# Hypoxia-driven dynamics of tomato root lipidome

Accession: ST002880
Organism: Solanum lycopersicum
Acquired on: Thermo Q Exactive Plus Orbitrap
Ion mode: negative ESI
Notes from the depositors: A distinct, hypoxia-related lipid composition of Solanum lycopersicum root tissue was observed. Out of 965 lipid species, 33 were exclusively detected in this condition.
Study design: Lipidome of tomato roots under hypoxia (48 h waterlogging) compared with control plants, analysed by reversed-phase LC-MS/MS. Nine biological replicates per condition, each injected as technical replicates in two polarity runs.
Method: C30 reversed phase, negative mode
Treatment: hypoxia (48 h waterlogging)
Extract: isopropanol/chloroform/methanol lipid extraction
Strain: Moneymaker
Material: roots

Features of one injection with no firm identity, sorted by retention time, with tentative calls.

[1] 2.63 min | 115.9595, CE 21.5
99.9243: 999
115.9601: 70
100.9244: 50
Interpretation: Reads as inorganic or metal-containing ion. A better scan would help confirm this. Estimated probability 0.78. The spectrum may be mixed.

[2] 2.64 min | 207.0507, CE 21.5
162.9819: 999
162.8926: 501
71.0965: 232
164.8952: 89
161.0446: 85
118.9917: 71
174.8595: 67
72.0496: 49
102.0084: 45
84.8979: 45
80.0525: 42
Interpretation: Reads as inorganic or metal-containing ion. Estimated probability 0.80. The spectrum may be mixed.

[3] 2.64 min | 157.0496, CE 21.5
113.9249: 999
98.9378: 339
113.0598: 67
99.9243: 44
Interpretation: Reads as inorganic or metal-containing ion. Estimated probability 0.80. The spectrum may be mixed.

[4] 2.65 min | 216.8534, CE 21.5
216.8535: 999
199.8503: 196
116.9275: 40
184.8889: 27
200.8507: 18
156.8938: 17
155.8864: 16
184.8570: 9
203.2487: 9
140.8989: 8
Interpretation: Reads as inorganic or metal-containing ion. Estimated probability 0.80.

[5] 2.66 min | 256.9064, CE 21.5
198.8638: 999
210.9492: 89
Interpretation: Reads as inorganic or metal-containing ion. Estimated probability 0.65.

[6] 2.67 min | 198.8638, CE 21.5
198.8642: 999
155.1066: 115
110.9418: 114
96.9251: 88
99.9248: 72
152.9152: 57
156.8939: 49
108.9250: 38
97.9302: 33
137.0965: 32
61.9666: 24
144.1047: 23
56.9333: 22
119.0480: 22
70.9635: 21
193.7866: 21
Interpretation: Reads as inorganic or metal-containing ion. Estimated probability 0.80. The spectrum may be mixed.

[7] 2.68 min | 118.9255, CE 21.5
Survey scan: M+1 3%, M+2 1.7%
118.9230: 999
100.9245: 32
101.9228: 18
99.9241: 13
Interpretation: Reads as inorganic or metal-containing ion. Estimated probability 0.80.

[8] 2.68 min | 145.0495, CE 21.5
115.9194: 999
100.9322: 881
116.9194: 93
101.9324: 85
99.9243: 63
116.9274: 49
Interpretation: Reads as inorganic or metal-containing ion. Estimated probability 0.80. The spectrum may be mixed.

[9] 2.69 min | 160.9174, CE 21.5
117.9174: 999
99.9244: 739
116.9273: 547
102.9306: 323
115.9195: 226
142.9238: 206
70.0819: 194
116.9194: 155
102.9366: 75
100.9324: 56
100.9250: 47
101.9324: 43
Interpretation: Reads as inorganic or metal-containing ion. Estimated probability 0.80. The spectrum may be mixed.

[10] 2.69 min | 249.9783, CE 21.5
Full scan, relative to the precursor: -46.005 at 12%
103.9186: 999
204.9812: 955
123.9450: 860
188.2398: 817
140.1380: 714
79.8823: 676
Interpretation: Reads as inorganic or metal-containing ion. A better scan would help confirm this. Estimated probability 0.78.

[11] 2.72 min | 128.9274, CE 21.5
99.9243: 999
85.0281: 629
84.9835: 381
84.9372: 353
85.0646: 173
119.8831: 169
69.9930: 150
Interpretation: Reads as inorganic or metal-containing ion. Estimated probability 0.80. The spectrum may be mixed.

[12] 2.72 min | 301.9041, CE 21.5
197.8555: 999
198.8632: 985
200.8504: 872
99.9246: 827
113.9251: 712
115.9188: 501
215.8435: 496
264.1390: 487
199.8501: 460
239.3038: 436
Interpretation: Reads as inorganic or metal-containing ion. Estimated probability 0.80.

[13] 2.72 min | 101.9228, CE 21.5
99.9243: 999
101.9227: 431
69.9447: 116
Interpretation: Reads as inorganic or metal-containing ion. A better scan would help confirm this. Estimated probability 0.78. The spectrum may be mixed.

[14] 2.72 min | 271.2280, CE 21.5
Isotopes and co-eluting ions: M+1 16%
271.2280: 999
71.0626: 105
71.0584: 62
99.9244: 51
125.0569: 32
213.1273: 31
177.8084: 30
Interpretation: Best ion formula, uncertain: C16H31O3-.

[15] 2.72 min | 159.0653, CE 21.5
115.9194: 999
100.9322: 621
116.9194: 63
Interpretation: Reads as inorganic or metal-containing ion. Estimated probability 0.80. The spectrum may be mixed.

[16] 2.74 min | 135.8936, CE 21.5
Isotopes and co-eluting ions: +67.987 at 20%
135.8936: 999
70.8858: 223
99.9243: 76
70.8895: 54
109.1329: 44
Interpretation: Reads as inorganic or metal-containing ion. Estimated probability 0.80.

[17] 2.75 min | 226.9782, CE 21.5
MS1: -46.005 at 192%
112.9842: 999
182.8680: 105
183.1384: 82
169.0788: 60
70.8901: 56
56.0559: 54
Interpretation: Reads as inorganic or metal-containing ion. Estimated probability 0.65.

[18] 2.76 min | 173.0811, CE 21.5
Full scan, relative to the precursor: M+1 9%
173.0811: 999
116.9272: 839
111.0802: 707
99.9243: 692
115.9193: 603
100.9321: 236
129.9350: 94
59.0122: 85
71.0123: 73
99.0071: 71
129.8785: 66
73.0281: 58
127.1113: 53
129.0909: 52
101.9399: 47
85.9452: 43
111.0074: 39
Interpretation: Reads as inorganic or metal-containing ion. Estimated probability 0.80.

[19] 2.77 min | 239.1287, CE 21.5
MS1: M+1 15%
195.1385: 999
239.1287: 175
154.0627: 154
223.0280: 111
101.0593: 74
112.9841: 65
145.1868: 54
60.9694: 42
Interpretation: C13H19O4-; most likely C13H20O4 as [M-H]-. No structure assigned. A better scan would help confirm this. Estimated probability 0.74.
Assigned peaks: 154.0627: C8H10O3-•; 195.1385: C12H19O2- (CO2 lost); 239.1287: C13H19O4- precursor
